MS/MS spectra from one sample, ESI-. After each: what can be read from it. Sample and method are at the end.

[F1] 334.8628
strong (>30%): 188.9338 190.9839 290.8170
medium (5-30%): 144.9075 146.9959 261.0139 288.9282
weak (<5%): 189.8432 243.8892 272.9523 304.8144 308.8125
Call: Reads as inorganic or metal-containing ion. Estimated probability 0.65. tR 6319 s. Energy setting: 35.

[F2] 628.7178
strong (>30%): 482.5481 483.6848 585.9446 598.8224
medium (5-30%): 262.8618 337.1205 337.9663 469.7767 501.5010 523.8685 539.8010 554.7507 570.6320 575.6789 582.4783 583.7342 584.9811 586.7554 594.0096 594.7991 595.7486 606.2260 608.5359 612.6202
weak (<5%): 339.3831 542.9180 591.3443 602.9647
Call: Reads as inorganic or metal-containing ion. Estimated probability 0.65. tR 6320 s. Energy setting: 35.

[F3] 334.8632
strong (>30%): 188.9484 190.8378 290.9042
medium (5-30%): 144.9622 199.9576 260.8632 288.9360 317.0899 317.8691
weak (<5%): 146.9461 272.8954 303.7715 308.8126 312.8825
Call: Reads as inorganic or metal-containing ion. Estimated probability 0.65. tR 6321 s. Energy setting: 35.

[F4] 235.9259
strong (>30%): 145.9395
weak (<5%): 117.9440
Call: Reads as inorganic or metal-containing ion. Estimated probability 0.65. tR 6322 s. Energy setting: 35.

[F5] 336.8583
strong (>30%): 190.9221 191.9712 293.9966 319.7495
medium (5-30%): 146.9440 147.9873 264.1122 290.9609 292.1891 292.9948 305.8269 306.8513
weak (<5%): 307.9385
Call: Reads as inorganic or metal-containing ion. Estimated probability 0.65. tR 6322 s. Energy setting: 35.

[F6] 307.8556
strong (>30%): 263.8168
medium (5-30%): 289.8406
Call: Reads as inorganic or metal-containing ion. Estimated probability 0.65. tR 6323 s. Energy setting: 35.

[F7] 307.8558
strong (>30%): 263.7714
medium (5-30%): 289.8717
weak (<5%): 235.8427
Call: Ion formula probably C7H4Br2NO3-. A better scan would help confirm this. Much of the strong signal is not assigned to this ion. tR 6325 s. Energy setting: 35.

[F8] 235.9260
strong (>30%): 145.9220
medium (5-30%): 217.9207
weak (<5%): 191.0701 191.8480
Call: Reads as inorganic or metal-containing ion. Estimated probability 0.65. tR 6326 s. Energy setting: 35.

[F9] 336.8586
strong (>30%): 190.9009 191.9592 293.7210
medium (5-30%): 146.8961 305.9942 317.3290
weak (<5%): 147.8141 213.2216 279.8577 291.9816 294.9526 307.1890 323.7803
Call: Reads as inorganic or metal-containing ion. Estimated probability 0.65. tR 6326 s. Energy setting: 35.

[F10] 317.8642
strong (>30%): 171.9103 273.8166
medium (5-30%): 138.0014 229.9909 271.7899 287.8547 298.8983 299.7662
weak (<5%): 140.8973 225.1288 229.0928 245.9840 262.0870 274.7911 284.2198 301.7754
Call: Reads as inorganic or metal-containing ion. Estimated probability 0.65. tR 6327 s. Energy setting: 35.

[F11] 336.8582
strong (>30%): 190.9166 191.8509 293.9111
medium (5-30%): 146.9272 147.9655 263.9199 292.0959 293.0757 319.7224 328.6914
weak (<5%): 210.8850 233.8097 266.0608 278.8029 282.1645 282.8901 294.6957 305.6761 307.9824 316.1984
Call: Reads as inorganic or metal-containing ion. Estimated probability 0.65. tR 6329 s. Energy setting: 35.

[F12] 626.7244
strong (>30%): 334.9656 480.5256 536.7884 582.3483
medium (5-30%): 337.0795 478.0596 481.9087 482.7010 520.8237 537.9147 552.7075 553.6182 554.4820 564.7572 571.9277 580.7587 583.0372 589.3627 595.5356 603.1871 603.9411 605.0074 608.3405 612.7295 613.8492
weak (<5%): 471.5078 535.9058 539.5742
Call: Reads as inorganic or metal-containing ion. Estimated probability 0.65. tR 6331 s. Energy setting: 35.

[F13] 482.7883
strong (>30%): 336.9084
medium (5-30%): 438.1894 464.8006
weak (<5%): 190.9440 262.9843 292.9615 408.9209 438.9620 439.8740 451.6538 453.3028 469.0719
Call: Reads as inorganic or metal-containing ion. Estimated probability 0.65. tR 6335 s. Energy setting: 35.

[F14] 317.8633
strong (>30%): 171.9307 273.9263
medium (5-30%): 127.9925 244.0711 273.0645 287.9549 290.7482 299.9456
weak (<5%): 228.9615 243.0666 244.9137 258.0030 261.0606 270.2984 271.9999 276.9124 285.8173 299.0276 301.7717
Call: Reads as inorganic or metal-containing ion. Estimated probability 0.65. tR 6336 s. Energy setting: 35.

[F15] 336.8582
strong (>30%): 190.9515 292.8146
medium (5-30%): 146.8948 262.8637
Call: Reads as inorganic or metal-containing ion. Estimated probability 0.80. tR 6337 s. Energy setting: 35.

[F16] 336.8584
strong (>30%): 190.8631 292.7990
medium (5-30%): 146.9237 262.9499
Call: Reads as inorganic or metal-containing ion. A better scan would help confirm this. Estimated probability 0.78. tR 6341 s. Energy setting: 35.

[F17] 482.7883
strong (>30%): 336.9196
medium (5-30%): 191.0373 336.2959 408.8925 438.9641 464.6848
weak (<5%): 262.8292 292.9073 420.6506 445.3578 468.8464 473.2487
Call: Reads as inorganic or metal-containing ion. Estimated probability 0.65. tR 6341 s. Energy setting: 35.

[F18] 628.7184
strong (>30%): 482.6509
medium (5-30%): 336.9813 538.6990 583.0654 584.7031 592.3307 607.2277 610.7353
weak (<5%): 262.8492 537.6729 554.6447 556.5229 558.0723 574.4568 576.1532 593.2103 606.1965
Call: Reads as inorganic or metal-containing ion. Estimated probability 0.65. tR 6342 s. Energy setting: 35.

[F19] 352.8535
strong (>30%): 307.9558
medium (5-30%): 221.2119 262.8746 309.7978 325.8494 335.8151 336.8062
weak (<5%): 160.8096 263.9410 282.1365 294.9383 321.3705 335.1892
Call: Reads as inorganic or metal-containing ion. Estimated probability 0.65. tR 6345 s. Energy setting: 35.

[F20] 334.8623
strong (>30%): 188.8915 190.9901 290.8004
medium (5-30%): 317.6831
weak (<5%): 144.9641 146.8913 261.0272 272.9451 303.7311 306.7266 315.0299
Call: Reads as inorganic or metal-containing ion. Estimated probability 0.65. tR 6347 s. Energy setting: 35.

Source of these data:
Listed for the study as a whole: Petroselinum crispum, blank sample
Mass spectrometer: LTQ-FT (Thermo Fisher Scientific)
Sample: treatment: cultivation shelf grown, 15N labeled; cultivar: Paramount; tissue: shoot; organism: Petroselinum crispum
Project: LC-MS analysis of parsley
Repository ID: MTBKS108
